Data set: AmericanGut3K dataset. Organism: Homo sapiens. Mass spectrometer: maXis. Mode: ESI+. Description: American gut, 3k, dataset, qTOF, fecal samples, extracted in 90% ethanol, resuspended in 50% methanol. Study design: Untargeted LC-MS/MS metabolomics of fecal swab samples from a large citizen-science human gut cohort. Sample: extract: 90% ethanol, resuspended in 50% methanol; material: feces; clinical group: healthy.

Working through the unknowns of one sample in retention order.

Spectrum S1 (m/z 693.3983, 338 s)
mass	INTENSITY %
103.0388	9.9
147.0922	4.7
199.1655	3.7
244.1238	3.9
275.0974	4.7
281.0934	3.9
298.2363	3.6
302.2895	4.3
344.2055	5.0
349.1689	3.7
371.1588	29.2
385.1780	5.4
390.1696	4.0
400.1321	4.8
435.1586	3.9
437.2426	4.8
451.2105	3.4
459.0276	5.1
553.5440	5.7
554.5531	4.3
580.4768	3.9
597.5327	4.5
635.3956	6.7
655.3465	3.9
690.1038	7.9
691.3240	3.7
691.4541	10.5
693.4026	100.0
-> Tentative composition C32H62NaO14+. This ion alone may not settle the call.

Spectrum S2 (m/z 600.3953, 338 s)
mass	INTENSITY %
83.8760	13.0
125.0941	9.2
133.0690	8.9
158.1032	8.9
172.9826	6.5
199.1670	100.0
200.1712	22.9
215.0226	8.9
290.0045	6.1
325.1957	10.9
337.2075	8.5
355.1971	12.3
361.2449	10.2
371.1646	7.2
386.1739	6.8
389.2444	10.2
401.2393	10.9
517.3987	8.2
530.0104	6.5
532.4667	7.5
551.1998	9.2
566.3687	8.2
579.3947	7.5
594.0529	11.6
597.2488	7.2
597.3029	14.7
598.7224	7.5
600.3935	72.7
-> Tentative composition C28H58NO12+. A better scan would help confirm this. Much of the strong signal is not assigned to this ion.

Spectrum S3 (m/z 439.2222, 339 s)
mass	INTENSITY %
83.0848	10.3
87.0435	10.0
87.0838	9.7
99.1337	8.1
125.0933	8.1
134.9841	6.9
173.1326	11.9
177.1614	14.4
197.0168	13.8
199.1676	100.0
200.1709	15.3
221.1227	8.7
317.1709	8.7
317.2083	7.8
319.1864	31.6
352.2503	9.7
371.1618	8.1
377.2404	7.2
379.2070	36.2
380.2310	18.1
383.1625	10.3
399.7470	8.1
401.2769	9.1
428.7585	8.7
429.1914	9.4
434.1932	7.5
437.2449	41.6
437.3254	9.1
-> Tentative composition C25H31N2O5+.

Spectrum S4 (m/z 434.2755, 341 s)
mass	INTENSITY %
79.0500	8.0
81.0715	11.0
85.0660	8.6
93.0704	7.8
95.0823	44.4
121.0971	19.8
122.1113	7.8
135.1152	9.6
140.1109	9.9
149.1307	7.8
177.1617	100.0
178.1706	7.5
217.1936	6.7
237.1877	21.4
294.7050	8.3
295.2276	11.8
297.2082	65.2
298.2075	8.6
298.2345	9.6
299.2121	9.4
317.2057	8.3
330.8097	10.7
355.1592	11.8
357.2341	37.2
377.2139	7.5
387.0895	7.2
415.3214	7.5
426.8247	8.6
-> Composition C21H40NO8+; not identified further. A better scan would help confirm this. Much of the strong signal is not assigned to this ion.

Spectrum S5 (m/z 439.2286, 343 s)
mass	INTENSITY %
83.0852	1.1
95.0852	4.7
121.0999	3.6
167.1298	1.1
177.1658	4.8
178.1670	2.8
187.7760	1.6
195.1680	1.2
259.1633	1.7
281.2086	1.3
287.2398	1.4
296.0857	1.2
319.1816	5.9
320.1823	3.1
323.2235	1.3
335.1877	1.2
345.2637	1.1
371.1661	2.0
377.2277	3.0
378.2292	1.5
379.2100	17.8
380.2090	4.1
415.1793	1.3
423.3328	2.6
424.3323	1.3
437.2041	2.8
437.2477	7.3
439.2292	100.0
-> Precursor loses C5H8 to 371.1661. Composition C21H36NaO8+; not identified further. A better scan would help confirm this.

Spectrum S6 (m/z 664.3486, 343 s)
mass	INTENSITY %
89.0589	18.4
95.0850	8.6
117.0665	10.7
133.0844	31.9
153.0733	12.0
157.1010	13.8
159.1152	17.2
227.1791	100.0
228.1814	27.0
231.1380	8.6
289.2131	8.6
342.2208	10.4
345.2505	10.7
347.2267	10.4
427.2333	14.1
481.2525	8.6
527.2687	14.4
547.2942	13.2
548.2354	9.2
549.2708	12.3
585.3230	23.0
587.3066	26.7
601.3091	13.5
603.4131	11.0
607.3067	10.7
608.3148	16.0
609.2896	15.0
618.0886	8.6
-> Tentative composition C39H46N5O5+. A better scan would help confirm this.

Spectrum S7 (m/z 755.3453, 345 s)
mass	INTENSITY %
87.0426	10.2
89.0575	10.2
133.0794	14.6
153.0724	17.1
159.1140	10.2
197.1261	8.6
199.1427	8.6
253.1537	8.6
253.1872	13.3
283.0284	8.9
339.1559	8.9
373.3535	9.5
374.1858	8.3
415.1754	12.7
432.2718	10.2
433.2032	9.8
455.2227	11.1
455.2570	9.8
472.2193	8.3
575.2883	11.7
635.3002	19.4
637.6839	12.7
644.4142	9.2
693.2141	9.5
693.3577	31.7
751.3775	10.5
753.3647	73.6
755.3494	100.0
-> Tentative composition C35H56NaO16+. This ion alone may not settle the call.

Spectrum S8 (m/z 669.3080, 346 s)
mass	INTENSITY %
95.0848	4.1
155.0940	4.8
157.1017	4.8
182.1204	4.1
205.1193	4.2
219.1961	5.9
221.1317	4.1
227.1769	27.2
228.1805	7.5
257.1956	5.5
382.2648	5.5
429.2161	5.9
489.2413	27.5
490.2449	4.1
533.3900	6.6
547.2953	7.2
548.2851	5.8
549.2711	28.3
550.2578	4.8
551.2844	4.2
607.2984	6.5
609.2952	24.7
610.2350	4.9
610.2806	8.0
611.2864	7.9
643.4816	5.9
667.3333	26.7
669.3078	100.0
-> Precursor loses C6H12O6 to 489.2413. Tentative composition C31H50NaO14+. A better scan would help confirm this.

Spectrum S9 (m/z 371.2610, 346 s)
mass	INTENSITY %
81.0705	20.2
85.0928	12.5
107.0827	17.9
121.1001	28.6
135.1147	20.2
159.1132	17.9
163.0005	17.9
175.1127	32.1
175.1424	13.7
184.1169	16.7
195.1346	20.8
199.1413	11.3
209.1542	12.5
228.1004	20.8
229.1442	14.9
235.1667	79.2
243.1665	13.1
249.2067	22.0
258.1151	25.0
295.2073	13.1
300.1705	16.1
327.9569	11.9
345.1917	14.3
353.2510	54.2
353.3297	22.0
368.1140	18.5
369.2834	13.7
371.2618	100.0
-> Precursor loses H2O to 353.2510. Low-mass fragments fit 121.1001 C9H13+, 81.0705 C6H9+.

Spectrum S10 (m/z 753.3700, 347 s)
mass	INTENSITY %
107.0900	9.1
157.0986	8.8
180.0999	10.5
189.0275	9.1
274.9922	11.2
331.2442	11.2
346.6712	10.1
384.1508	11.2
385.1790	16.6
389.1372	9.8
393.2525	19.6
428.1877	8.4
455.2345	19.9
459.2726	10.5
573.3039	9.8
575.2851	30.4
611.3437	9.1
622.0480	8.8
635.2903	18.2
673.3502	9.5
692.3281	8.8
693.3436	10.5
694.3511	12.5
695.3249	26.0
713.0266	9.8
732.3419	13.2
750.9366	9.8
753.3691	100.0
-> Precursor loses C6H12O6 to 573.3039. Tentative composition C36H58NaO15+. A better scan would help confirm this.

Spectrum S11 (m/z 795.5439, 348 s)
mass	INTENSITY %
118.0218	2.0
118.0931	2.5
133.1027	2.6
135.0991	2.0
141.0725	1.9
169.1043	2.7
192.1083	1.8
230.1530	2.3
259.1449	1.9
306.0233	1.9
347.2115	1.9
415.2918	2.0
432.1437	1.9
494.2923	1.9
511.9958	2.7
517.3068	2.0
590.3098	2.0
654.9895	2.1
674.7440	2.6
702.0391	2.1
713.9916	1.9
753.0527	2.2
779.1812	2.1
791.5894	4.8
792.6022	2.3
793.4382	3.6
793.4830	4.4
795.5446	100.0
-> Tentative composition C39H80NaO14+. This ion alone may not settle the call.

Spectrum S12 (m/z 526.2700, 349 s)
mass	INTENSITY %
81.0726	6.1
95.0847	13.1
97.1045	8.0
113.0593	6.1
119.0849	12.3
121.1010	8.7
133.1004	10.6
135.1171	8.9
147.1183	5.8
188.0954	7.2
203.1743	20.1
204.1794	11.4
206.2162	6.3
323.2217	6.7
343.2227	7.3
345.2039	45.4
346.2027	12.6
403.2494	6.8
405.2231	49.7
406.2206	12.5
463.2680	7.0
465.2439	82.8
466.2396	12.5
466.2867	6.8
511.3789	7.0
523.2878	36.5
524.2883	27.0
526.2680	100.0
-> Low-mass fragments fit 135.1171 C10H15+, 133.1004 C10H13+, 121.1010 C9H13+, 119.0849 C9H11+, 95.0847 C7H11+.

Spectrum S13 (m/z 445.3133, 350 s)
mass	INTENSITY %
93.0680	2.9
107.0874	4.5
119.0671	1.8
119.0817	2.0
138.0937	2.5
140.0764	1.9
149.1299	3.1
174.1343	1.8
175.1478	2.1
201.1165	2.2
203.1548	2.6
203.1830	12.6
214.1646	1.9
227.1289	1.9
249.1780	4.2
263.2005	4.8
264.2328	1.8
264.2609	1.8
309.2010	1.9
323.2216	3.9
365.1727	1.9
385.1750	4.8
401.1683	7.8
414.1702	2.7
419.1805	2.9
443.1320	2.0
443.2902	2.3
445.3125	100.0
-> Tentative composition C22H46NaO7+. This ion alone may not settle the call.

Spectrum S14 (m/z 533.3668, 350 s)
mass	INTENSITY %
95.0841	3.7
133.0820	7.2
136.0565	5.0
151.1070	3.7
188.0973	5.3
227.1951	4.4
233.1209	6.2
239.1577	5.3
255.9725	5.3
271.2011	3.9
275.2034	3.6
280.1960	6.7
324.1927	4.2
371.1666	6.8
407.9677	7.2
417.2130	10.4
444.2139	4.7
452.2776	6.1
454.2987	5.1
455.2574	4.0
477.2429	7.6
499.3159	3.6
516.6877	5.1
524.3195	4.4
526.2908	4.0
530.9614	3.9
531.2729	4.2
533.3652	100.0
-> Composition C26H54NaO9+; not identified further. This ion alone may not settle the call.

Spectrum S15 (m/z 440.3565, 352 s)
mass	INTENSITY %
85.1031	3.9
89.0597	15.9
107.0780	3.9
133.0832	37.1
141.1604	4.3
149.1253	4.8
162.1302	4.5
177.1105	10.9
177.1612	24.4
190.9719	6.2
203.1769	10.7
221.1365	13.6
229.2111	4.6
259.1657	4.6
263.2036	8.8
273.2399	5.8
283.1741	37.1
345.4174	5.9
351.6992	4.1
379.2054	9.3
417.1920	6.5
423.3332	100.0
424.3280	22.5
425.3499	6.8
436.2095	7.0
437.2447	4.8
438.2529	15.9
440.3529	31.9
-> Composition C22H50NO7+; not identified further. Likely class: Organooxygen compounds. A better scan would help confirm this.

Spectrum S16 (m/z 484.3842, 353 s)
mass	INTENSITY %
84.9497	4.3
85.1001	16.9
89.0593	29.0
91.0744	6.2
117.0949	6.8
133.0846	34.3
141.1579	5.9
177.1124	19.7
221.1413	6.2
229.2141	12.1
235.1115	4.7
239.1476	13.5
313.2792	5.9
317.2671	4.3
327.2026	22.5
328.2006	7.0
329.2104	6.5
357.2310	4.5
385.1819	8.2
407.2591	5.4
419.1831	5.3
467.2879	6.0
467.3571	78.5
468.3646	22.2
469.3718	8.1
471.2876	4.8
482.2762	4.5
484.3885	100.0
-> Precursor loses NH3 to 467.3571. Low-mass fragments fit 91.0744 C4H11O2+, 89.0593 C4H9O2+, 85.1001 C6H13+. Possible markers: 89.0593 (polyethylene glycol unit). Candidate ion formulas, none certain: C23H55N3O5P+ 0.17.

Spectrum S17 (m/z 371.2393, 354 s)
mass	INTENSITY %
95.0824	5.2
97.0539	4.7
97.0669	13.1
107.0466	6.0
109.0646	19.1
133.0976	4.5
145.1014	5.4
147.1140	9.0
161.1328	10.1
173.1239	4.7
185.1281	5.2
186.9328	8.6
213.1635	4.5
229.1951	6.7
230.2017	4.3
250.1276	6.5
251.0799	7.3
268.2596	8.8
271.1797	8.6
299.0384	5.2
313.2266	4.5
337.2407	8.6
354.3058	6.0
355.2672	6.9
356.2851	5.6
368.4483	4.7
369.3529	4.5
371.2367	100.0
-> Low-mass fragments fit 161.1328 C12H17+, 145.1014 C11H13+.

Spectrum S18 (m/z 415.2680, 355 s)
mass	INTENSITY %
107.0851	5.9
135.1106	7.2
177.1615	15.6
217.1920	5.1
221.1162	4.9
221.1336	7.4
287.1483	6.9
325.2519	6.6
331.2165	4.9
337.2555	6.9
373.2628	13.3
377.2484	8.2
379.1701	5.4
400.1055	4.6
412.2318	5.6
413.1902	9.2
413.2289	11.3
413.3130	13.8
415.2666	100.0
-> Tentative composition C22H39O7+. A better scan would help confirm this.

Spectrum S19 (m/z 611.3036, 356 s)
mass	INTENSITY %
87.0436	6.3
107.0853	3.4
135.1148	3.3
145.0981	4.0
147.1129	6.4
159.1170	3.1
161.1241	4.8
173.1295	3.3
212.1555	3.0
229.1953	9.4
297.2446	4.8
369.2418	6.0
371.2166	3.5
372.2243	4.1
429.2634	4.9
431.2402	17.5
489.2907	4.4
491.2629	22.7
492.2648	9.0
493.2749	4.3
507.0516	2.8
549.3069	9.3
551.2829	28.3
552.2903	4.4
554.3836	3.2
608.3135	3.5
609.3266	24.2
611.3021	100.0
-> Precursor loses C2H4O2 to 551.2829, C6H12O6 to 431.2402. Tentative composition C29H48NaO12+. A better scan would help confirm this.
